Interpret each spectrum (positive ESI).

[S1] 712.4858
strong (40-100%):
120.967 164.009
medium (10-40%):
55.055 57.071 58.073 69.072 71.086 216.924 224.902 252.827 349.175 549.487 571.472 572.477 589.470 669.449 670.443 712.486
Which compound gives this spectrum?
Ion formula probably C37H72NNaO8P+. Another ion of the same compound would help confirm this. Elutes at 1049 s.
Peak formulas, by exact mass: m/z 712.486 C37H72NNaO8P+ precursor; m/z 670.443 C34H66NNaO8P+; m/z 669.449 C35H67NaO8P+; m/z 571.472 C35H64NaO4+; m/z 349.175 C14H31NaO6P+; m/z 164.009 C2H8NNaO4P+; m/z 71.086 C5H11+; m/z 57.071 C4H9+; m/z 55.055 C4H7+

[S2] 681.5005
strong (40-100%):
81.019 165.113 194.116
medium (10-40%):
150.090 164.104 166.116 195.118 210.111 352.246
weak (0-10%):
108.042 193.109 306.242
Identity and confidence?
Ion formula probably C36H70N2NaO8+. Another ion of the same compound would help confirm this. Elutes at 1056 s.
Peak formulas, by exact mass: m/z 352.246 C18H35NNaO4+; m/z 306.242 C19H32NO2+; m/z 210.111 C9H17NNaO3+; m/z 194.116 C9H17NNaO2+; m/z 165.113 C7H17O4+; m/z 164.104 C8H15NNaO+; m/z 108.042 C4H7NNaO+; m/z 81.019 CH5O4+

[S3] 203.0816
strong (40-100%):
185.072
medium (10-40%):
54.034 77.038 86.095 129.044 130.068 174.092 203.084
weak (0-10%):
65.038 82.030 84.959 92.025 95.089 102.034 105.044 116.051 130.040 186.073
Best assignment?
Likely Vasicinone, O=c1c2ccccc2nc2n1CCC2O (C11H10N2O2, [M+H]+). This scan alone may not settle the call. Elutes at 1050 s.
Peak formulas, by exact mass: m/z 203.084 C11H11N2O2+ precursor; m/z 185.072 C11H9N2O+; m/z 129.044 C8H5N2+; m/z 116.051 C8H6N+; m/z 105.044 C6H5N2+; m/z 102.034 C7H4N+; m/z 77.038 C6H5+ phenyl; m/z 65.038 C5H5+; m/z 54.034 C3H4N+
Candidates for C11H10N2O2 [M+H]+, with the chance of each: Vasicinone, O=c1c2ccccc2nc2n1CCC2O: 0.82; not listed: 0.18

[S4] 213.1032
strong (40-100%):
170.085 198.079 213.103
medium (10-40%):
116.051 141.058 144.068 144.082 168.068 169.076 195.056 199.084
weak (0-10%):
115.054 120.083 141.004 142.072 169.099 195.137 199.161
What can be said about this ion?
Likely Harmine, COc1ccc2c(c1)[nH]c1c(C)nccc12 (C13H12N2O, [M+H]+). This scan alone may not settle the call. Elutes at 1057 s.
Peak formulas, by exact mass: m/z 213.103 C13H13N2O+ precursor; m/z 198.079 C12H10N2O+•; m/z 170.085 C11H10N2+•; m/z 169.076 C11H9N2+; m/z 168.068 C11H8N2+•; m/z 144.068 C9H8N2+•; m/z 141.058 C10H7N+•; m/z 115.054 C9H7+
Candidates for C13H12N2O [M+H]+, with the chance of each: Harmine, COc1ccc2c(c1)[nH]c1c(C)nccc12: 0.82; not listed: 0.18

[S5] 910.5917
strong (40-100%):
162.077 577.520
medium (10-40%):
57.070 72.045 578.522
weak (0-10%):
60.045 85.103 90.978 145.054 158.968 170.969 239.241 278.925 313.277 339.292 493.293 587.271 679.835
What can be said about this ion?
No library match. No confident formula. Small ions: 72.045 C3H6NO+, 60.045 C2H6NO+, 57.070 C4H9+. Elutes at 1061 s.

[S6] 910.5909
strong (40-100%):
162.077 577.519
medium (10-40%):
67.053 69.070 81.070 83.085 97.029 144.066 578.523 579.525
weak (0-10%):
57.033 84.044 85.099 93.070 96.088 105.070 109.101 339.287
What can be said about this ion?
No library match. No confident formula. Small ions: 162.077 C6H12NO4+, 144.066 C6H10NO3+, 109.101 C8H13+, 105.070 C8H9+, 97.029 C5H5O2+, 93.070 C7H9+, 84.044 C4H6NO+, 83.085 C6H11+, 81.070 C6H9+, 69.070 C5H9+. Elutes at 1061 s.

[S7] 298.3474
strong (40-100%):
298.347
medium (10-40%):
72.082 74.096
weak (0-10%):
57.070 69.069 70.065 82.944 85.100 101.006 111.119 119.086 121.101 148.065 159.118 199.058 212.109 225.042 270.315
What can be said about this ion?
Ion formula C20H44N+; adduct and structure open. Elutes at 1062 s.

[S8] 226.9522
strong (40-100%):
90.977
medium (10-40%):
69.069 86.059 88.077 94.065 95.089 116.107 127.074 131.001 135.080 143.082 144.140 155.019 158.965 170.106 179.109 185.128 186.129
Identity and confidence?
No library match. No confident formula. Elutes at 1049 s.

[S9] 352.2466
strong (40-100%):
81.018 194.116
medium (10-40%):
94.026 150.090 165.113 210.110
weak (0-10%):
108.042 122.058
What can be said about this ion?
Ion C18H35NNaO4+, likely [M+Na]+ of C18H35NO4; structure open. Elutes at 1056 s.
Peak formulas, by exact mass: m/z 210.110 C9H17NNaO3+; m/z 194.116 C9H17NNaO2+; m/z 165.113 C7H17O4+; m/z 150.090 C7H13NNaO+; m/z 122.058 C5H9NNaO+; m/z 108.042 C4H7NNaO+; m/z 94.026 C3H5NNaO+; m/z 81.018 CH5O4+
Candidates for C18H35NO4 [M+Na]+, with the chance of each: CCCCCCCCC1OOC(CCCCCCCC(N)=O)O1 (in silico): 0.19; not listed: 0.81

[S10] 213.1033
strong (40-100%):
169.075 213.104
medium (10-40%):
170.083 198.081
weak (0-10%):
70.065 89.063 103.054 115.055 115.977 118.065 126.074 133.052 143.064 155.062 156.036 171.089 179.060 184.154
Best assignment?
Ion formula C13H13N2O+; adduct and structure open. This scan alone may not settle the call. Elutes at 1057 s.

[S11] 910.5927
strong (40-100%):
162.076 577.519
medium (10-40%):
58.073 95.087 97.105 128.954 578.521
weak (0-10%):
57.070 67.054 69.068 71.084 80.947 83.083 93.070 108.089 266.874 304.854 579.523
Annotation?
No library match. No confident formula. Small ions: 93.070 C7H9+, 67.054 C5H7+, 57.070 C4H9+. Elutes at 1049 s.

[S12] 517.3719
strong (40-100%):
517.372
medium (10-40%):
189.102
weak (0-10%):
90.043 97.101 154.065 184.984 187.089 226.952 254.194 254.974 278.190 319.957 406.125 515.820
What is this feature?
Ion formula probably C28H53O8+. This scan alone may not settle the call. Elutes at 1061 s.

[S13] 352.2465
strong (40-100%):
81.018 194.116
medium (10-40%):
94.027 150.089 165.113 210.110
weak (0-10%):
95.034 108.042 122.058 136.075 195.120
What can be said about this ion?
Ion C18H35NNaO4+, likely [M+Na]+ of C18H35NO4; structure open. Elutes at 1055 s.
Peak formulas, by exact mass: m/z 210.110 C9H17NNaO3+; m/z 194.116 C9H17NNaO2+; m/z 165.113 C7H17O4+; m/z 150.089 C7H13NNaO+; m/z 136.075 C8H10NO+; m/z 122.058 C5H9NNaO+; m/z 108.042 C4H7NNaO+; m/z 95.034 C2H7O4+; m/z 94.027 C3H5NNaO+; m/z 81.018 CH5O4+
Candidates for C18H35NO4 [M+Na]+, with the chance of each: CCCCCCCCC1OOC(CCCCCCCC(N)=O)O1 (in silico): 0.19; not listed: 0.81

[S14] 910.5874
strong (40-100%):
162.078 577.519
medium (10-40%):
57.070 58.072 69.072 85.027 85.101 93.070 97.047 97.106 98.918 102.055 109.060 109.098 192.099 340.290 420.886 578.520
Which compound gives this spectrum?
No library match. No confident formula. Small ions: 162.078 C7H8N5+, 102.055 C4H8NO2+, 93.070 C7H9+, 85.101 C6H13+, 57.070 C4H9+. Elutes at 1048 s.

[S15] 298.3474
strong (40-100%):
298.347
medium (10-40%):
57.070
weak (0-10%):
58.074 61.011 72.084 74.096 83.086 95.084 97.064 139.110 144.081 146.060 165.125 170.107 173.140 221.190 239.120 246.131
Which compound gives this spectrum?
Ion formula C20H44N+; adduct and structure open. Elutes at 1061 s.

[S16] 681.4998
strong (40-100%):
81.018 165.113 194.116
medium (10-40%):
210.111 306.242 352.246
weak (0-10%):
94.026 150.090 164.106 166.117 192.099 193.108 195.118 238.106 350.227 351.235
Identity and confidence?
Ion formula probably C36H70N2NaO8+. Another ion of the same compound would help confirm this. Elutes at 1056 s.
Peak formulas, by exact mass: m/z 352.246 C18H35NNaO4+; m/z 306.242 C17H33NNaO2+; m/z 238.106 C10H17NNaO4+; m/z 210.111 C9H17NNaO3+; m/z 194.116 C9H17NNaO2+; m/z 193.108 C8H17O5+; m/z 192.099 C9H15NNaO2+; m/z 165.113 C7H17O4+; m/z 164.106 C8H15NNaO+; m/z 150.090 C7H13NNaO+; m/z 94.026 C3H5NNaO+; m/z 81.018 CH5O4+

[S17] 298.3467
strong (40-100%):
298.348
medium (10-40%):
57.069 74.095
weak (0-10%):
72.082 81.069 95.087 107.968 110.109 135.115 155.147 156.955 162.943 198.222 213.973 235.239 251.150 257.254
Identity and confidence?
Ion formula C20H44N+; adduct and structure open. Elutes at 1061 s.

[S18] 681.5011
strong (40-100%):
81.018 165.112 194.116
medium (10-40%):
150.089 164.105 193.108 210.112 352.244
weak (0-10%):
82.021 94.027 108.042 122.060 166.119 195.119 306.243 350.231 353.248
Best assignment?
Ion formula probably C36H70N2NaO8+. Another ion of the same compound would help confirm this. Elutes at 1055 s.
Peak formulas, by exact mass: m/z 350.231 C18H33NNaO4+; m/z 306.243 C19H32NO2+; m/z 194.116 C9H17NNaO2+; m/z 193.108 C8H17O5+; m/z 165.112 C7H17O4+; m/z 164.105 C8H15NNaO+; m/z 150.089 C7H13NNaO+; m/z 122.060 C7H8NO+; m/z 108.042 C4H7NNaO+; m/z 81.018 CH5O4+

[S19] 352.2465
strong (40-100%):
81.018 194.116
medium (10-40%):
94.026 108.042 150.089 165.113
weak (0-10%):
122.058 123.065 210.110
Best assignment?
Ion C18H35NNaO4+, likely [M+Na]+ of C18H35NO4; structure open. Elutes at 1056 s.
Peak formulas, by exact mass: m/z 210.110 C9H17NNaO3+; m/z 194.116 C9H17NNaO2+; m/z 165.113 C7H17O4+; m/z 150.089 C7H13NNaO+; m/z 123.065 C4H11O4+; m/z 122.058 C5H9NNaO+; m/z 108.042 C4H7NNaO+; m/z 94.026 C3H5NNaO+; m/z 81.018 CH5O4+
Candidates for C18H35NO4 [M+Na]+, with the chance of each: CCCCCCCCC1OOC(CCCCCCCC(N)=O)O1 (in silico): 0.19; not listed: 0.81

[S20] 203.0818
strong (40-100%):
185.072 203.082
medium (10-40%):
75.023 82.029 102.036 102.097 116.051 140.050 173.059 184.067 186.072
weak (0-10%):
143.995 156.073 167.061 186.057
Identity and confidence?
Likely Vasicinone, O=c1c2ccccc2nc2n1CCC2O (C11H10N2O2, [M+H]+). This scan alone may not settle the call. Elutes at 1064 s.
Peak formulas, by exact mass: m/z 203.082 C11H11N2O2+ precursor; m/z 185.072 C11H9N2O+; m/z 167.061 C11H7N2+; m/z 140.050 C10H6N+; m/z 116.051 C8H6N+; m/z 82.029 C4H4NO+
Candidates for C11H10N2O2 [M+H]+, with the chance of each: Vasicinone, O=c1c2ccccc2nc2n1CCC2O: 0.83; not listed: 0.17

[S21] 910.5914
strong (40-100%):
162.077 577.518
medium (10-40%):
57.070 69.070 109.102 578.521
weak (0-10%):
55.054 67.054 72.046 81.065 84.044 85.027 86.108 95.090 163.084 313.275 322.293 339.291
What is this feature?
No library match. No confident formula. Small ions: 84.044 C4H6NO+, 69.070 C5H9+, 57.070 C4H9+, 55.054 C4H7+. Elutes at 1062 s.

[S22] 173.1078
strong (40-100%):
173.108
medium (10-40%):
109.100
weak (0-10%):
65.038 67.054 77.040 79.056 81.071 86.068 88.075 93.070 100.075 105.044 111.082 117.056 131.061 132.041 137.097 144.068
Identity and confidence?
Ion formula C11H13N2+; adduct and structure open. This scan alone may not settle the call. Elutes at 1066 s.

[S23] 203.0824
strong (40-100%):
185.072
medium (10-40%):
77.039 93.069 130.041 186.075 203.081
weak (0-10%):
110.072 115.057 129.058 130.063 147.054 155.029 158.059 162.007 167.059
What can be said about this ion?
Likely Vasicinone, O=c1c2ccccc2nc2n1CCC2O (C11H10N2O2, [M+H]+). This scan alone may not settle the call. Elutes at 1063 s.
Peak formulas, by exact mass: m/z 203.081 C11H11N2O2+ precursor; m/z 185.072 C11H9N2O+; m/z 130.041 C9H6O+•; m/z 77.039 C6H5+ phenyl
Candidates for C11H10N2O2 [M+H]+, with the chance of each: Vasicinone, O=c1c2ccccc2nc2n1CCC2O: 0.78; not listed: 0.22

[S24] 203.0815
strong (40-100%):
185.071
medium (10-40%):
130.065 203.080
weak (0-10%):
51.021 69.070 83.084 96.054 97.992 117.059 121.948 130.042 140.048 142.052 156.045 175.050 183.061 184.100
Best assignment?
Likely Vasicinone, O=c1c2ccccc2nc2n1CCC2O (C11H10N2O2, [M+H]+). This scan alone may not settle the call. Elutes at 1063 s.
Peak formulas, by exact mass: m/z 203.080 C11H11N2O2+ precursor; m/z 185.071 C11H9N2O+; m/z 175.050 C9H7N2O2+; m/z 156.045 C10H6NO+; m/z 130.065 C9H8N+
Candidates for C11H10N2O2 [M+H]+, with the chance of each: Vasicinone, O=c1c2ccccc2nc2n1CCC2O: 0.83; not listed: 0.17

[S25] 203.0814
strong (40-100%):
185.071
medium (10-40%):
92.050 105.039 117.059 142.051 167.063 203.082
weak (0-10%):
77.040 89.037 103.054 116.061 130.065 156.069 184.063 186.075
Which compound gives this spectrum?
Likely Vasicinone, O=c1c2ccccc2nc2n1CCC2O (C11H10N2O2, [M+H]+). This scan alone may not settle the call. Elutes at 1051 s.
Peak formulas, by exact mass: m/z 203.082 C11H11N2O2+ precursor; m/z 185.071 C11H9N2O+; m/z 130.065 C9H8N+; m/z 103.054 C8H7+; m/z 92.050 C6H6N+
Candidates for C11H10N2O2 [M+H]+, with the chance of each: Vasicinone, O=c1c2ccccc2nc2n1CCC2O: 0.83; not listed: 0.17

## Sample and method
Organism or sample type: Pseudomonas aeruginosa
Acquired on: timsTOF Pro
Time: grown to OD600 about 2
Strain: isolate ESP027
Medium: LB medium
Extract: methanol
Method: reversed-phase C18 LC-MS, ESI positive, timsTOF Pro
Material: bacterial cell pellet
Study: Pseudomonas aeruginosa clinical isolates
Tags: Pseudomonas aeruginosa
Repository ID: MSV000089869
